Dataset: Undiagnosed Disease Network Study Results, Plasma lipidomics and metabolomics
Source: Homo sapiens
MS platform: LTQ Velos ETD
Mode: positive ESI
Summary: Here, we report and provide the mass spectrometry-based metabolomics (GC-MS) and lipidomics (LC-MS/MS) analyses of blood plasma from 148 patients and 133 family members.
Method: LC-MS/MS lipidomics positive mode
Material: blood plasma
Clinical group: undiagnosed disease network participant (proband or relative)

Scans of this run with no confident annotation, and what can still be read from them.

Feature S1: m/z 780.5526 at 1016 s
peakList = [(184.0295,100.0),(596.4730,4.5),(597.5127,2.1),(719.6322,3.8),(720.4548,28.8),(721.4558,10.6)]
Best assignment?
Tentative composition C44H79NO8P+. This scan alone may not settle the call.

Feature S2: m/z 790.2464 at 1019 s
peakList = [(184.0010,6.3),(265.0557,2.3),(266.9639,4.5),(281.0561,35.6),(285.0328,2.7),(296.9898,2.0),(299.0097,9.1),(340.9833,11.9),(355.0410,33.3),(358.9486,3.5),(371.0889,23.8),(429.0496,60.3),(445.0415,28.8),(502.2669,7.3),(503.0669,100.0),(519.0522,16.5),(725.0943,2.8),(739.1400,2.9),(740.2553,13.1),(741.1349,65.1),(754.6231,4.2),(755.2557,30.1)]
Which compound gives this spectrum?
Likely siloxane background ion. This scan alone may not settle the call.

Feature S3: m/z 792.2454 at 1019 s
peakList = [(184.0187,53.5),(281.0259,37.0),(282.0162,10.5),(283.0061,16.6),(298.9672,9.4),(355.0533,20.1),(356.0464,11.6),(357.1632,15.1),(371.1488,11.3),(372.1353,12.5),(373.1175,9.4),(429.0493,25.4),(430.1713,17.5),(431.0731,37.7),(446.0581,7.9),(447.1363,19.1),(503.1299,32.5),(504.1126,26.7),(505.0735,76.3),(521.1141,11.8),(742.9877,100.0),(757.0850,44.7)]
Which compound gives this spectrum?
Likely siloxane background ion. This scan alone may not settle the call.

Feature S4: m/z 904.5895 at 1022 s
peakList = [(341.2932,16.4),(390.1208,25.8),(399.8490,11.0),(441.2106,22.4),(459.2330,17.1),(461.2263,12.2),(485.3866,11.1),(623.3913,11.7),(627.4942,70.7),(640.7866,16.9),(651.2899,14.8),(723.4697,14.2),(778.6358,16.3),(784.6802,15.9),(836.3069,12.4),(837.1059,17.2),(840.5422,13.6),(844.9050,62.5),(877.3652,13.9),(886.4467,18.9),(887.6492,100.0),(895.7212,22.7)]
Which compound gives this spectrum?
Tentative composition C47H87NO13P+. Some main peaks are unassigned, so the spectrum may be mixed.

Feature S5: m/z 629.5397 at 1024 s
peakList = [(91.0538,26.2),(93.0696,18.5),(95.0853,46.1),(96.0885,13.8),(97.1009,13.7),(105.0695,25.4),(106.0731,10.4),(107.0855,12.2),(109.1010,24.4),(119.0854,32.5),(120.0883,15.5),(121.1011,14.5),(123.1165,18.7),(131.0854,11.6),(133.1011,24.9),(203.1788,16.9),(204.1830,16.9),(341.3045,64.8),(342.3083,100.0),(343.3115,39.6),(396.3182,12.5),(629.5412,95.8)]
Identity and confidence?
Tentative composition C41H71O4+. Class: Glycerolipids. What was isolated is the M+2 isotope of that ion.

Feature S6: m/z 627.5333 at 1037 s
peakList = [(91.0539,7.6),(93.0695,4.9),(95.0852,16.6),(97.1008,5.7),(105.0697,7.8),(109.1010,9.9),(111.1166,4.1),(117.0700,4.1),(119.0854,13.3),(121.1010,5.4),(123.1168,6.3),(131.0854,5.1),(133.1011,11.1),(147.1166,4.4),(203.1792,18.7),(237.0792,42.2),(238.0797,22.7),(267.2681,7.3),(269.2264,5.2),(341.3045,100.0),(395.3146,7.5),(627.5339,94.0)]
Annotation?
Tentative composition C41H71O4+.

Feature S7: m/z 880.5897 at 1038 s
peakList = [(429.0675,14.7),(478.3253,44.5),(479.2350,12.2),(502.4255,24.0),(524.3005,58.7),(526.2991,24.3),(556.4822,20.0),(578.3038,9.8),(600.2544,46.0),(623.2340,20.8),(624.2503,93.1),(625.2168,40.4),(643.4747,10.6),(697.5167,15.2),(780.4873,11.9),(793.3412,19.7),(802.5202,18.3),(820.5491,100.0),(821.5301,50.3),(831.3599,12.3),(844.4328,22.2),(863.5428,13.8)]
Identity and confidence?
Tentative composition C45H87NO13P+. This scan alone may not settle the call.

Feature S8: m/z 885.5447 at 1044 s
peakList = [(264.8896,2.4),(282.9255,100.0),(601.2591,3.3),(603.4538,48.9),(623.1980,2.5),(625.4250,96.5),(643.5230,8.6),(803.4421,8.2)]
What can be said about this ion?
Tentative composition C45H83NaO13P+. This scan alone may not settle the call.

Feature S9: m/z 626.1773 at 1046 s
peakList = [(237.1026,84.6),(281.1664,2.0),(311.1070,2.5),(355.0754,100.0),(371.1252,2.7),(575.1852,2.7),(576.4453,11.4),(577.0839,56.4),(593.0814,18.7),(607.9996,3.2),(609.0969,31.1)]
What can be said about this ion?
Likely siloxane background ion. This scan alone may not settle the call.

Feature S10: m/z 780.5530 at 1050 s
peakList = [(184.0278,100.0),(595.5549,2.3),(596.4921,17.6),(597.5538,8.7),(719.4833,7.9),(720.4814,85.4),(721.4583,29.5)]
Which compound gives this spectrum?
Tentative composition C44H79NO8P+. Class: Glycerophospholipids.

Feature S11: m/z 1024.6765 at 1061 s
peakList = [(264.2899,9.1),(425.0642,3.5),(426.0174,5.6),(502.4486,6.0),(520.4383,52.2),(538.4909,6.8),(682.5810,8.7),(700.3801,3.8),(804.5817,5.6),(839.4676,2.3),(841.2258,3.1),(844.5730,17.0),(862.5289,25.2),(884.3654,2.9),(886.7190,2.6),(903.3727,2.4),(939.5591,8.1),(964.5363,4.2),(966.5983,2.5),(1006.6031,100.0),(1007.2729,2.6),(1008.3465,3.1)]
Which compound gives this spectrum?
Tentative composition C52H98NO18+. This scan alone may not settle the call. Some main peaks are unassigned, so the spectrum may be mixed.

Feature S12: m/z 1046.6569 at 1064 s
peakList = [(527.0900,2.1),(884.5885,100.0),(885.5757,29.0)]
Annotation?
[M+Na]+ of C52H97NO18; a weak lead is iGb3Cer d18:1/16:0, CCCCCCCCCCCCCC=CC(O)C(COC1OC(CO)C(OC2OC(CO)C(O)C(OC3OC(CO)C(O)C(O)C3O)C2O)C(O)C1O)NC(=O)CCCCCCCCCCCCCCC or something close to it. This scan alone may not settle the call.
Possible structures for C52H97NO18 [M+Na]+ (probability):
CCCCCCCCCCCCCC=CC(O)C(COC1OC(CO)C(OC2OC(CO)C(OC3OC(CO)C(O)C(O)C3O)C(O)C2O)C(O)C1O)NC(=O)CCCCCCCCCCCCCCC 0.08
iGb3Cer d18:1/16:0, CCCCCCCCCCCCCC=CC(O)C(COC1OC(CO)C(OC2OC(CO)C(O)C(OC3OC(CO)C(O)C(O)C3O)C2O)C(O)C1O)NC(=O)CCCCCCCCCCCCCCC 0.05
something else 0.87

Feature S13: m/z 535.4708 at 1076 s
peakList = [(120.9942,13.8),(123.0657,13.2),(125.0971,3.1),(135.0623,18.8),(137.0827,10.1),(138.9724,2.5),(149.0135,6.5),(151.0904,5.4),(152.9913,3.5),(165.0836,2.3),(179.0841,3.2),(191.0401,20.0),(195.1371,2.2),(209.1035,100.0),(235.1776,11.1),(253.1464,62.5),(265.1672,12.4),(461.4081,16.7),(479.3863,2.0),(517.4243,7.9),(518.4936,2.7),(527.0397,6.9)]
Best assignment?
The ion is C34H63O4+. This scan alone may not settle the call. Some main peaks are unassigned, so the spectrum may be mixed.

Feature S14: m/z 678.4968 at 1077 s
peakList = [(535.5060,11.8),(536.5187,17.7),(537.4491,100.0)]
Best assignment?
Tentative composition C36H71NO8P+. What was isolated is the M+2 isotope of that ion.

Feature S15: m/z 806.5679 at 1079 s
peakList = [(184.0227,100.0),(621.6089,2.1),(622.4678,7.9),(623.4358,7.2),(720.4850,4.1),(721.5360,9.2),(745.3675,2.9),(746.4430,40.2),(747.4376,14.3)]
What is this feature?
Tentative composition C46H81NO8P+. This scan alone may not settle the call.

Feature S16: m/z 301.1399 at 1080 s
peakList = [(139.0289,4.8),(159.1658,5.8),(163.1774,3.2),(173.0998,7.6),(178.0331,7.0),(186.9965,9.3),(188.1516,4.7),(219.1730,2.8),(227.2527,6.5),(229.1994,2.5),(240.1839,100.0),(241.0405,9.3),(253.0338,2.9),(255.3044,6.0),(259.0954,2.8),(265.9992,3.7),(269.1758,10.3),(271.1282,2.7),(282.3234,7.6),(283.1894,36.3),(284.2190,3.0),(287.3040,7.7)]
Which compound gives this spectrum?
The ion is C16H22NaO4+. Another ion of the same compound would help confirm this. Some main peaks are unassigned, so the spectrum may be mixed.

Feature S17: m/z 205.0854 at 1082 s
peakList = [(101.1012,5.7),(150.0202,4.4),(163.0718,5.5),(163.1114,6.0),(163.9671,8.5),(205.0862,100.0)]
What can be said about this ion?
Tentative composition C12H13O3+. This scan alone may not settle the call.

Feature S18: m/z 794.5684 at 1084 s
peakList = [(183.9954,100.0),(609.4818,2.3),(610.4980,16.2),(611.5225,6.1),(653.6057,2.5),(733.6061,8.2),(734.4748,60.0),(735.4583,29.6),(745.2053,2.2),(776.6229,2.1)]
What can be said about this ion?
Ion C45H81NO8P+, likely [M+H]+ of C45H80NO8P; structure open. Class: Glycerophospholipids. This scan alone may not settle the call.

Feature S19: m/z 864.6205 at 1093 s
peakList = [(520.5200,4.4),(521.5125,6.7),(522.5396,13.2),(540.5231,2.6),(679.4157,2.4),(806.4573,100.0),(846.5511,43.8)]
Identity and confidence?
Tentative composition C46H88NO13+. What was isolated is the M+2 isotope of that ion.

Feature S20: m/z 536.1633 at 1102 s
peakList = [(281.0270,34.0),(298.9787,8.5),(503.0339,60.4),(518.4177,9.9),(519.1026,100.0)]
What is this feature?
Likely siloxane background ion. This scan alone may not settle the call.

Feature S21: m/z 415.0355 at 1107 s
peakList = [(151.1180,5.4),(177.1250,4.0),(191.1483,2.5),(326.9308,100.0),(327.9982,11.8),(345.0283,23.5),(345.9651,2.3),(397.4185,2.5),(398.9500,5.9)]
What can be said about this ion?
Likely inorganic or metal-containing ion. This scan alone may not settle the call.

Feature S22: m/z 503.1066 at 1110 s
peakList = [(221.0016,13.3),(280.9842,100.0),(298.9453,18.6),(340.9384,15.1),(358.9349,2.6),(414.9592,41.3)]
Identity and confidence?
Likely siloxane background ion. This scan alone may not settle the call.
